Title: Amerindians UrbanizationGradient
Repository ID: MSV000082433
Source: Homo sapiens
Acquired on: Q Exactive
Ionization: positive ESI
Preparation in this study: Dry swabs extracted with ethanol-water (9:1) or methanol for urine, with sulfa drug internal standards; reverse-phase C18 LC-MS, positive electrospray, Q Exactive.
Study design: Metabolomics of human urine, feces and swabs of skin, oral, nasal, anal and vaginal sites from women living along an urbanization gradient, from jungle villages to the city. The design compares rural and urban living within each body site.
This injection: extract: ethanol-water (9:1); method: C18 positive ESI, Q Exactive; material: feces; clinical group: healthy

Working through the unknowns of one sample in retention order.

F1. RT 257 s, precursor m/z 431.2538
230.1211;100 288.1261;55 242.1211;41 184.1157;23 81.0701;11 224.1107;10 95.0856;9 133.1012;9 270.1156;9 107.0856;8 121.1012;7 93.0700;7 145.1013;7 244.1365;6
Small ions: 145.1013 C11H13+, 107.0856 C8H11+, 95.0856 C7H11+, 93.0700 C7H9+, 81.0701 C6H9+. No formula scored well. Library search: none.

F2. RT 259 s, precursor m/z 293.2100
168.1021;100 151.1119;41(C10H15O+) 275.2004;38(C18H27O2+) 95.0856;37(C7H11+) 293.2109;31(precursor) 108.0808;29 81.0701;20(C6H9+) 109.1012;18(C8H13+) 93.0700;17(C7H9+) 119.0856;15(C9H11+) 150.0911;14 149.0963;14(C10H13O+) 67.0546;14(C5H7+) 133.1013;13
Ion formula C18H29O3+; adduct and structure open. Likely class: Fatty Acyls.

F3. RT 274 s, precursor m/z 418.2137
130.0652;100(C9H8N+) 289.1544;67(C16H21N2O3+) 301.1541;18(C17H21N2O3+) 229.1337;12(C14H17N2O+) 95.0856;10(C7H11+) 81.0701;10(C6H9+) 109.1014;9(C8H13+) 418.2184;8 107.0855;7(C8H11+) 381.3164;6 145.1014;5(C11H13+) 85.0649;5(C5H9O+) 67.0546;5(C5H7+) 159.1172;5(C12H15+)
Ion C25H28N3O3+, likely [M+H]+ of C25H27N3O3; structure open.

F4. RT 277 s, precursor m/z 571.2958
145.0608;100(C5H9N2O3+) 399.2857;27 116.0343;14(C4H6NO3+) 381.2749;9 106.0499;9(C3H8NO3+) 173.0211;7(C3H10O6P+) 88.0394;7(C3H6NO2+) 187.0715;4(C7H11N2O4+) 98.9842;4 260.0528;3 81.0700;3 400.2889;3 95.0856;2 146.0645;2
Tentative composition C24H48N2O11P+. Likely class: Carboxylic acids and derivatives.

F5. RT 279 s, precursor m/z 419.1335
419.1343;100(precursor) 389.0872;69(C19H17O9+) 404.1104;23(C20H20O9+•) 361.0924;12(C18H17O8+) 359.2859;8 371.0769;6(C19H15O8+) 95.0845;5(C7H11+) 390.0909;5 386.1004;5 109.1012;5(C8H13+) 81.0691;5(C6H9+) 121.1012;4 107.0856;4(C8H11+) 294.1363;4
Tentatively 7-Hydroxy-3,3',4',5,6,8-hexamethoxyflavone, COc1ccc(-c2oc3c(OC)c(O)c(OC)c(OC)c3c(=O)c2OC)cc1OC or a related isomer (C21H22O9, [M+H]+).
Structure candidates for C21H22O9 [M+H]+, most likely first: 30% COc1ccc(-c2oc3c(OC)c(OC)c(OC)c(O)c3c(=O)c2OC)cc1OC | 7% Natsudaidain, COc1ccc(-c2oc3c(OC)c(OC)c(OC)c(OC)c3c(=O)c2O)cc1OC | 5% 7-Hydroxy-3,3',4',5,6,8-hexamethoxyflavone, COc1ccc(-c2oc3c(OC)c(O)c(OC)c(OC)c3c(=O)c2OC)cc1OC | 3% Gardenin A, COc1cc(-c2cc(=O)c3c(O)c(OC)c(OC)c(OC)c3o2)cc(OC)c1OC | 55% none of these

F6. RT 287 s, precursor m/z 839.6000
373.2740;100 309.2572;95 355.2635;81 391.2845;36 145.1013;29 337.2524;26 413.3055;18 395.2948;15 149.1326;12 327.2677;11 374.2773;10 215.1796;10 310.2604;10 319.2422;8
Small ions: 149.1326 C11H17+, 145.1013 C11H13+. No formula scored well. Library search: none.

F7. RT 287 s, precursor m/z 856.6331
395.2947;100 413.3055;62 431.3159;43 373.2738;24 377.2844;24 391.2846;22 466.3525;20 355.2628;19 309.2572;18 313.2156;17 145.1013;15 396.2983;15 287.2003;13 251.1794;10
Small ions: 145.1013 C11H13+. No formula scored well. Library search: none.

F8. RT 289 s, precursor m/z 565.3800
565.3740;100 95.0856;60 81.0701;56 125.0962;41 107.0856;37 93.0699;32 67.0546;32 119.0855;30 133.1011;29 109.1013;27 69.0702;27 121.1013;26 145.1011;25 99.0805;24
Small ions: 145.1011 C11H13+, 119.0855 C9H11+, 109.1013 C8H13+, 107.0856 C8H11+, 95.0856 C7H11+, 93.0699 C7H9+, 81.0701 C6H9+, 69.0702 C5H9+, 67.0546 C5H7+. No formula scored well. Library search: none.
